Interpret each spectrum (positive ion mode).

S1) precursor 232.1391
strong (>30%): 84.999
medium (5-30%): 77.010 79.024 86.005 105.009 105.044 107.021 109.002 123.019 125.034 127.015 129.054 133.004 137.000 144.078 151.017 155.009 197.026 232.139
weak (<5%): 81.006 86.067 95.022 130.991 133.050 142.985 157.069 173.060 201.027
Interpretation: Not annotated. RT 0.8 min.

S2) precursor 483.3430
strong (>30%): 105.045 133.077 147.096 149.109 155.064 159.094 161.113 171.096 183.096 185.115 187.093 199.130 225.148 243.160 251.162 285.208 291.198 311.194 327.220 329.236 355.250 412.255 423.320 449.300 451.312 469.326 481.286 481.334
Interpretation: Neutral losses: C2H4O2 to 423.320. Low-mass fragments fit 105.045 C6H5N2+. RT 4.5 min.

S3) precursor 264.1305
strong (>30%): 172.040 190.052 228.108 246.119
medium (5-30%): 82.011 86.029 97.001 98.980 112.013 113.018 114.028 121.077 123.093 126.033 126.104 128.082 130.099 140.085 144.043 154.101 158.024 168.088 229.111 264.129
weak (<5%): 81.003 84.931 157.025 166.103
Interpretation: Neutral losses: H2O to 246.119, 2 H2O to 228.108. Low-mass fragments fit 128.082 C5H10N3O+. RT 0.6 min.

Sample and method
Source: Postia ptychogaster
Mass spectrometer: impact HD
Setting: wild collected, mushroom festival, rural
Material: mushroom fruiting body tissue
Extract: methanol
Study: Mount Pisgah Mushrooms 2019 Samples
MassIVE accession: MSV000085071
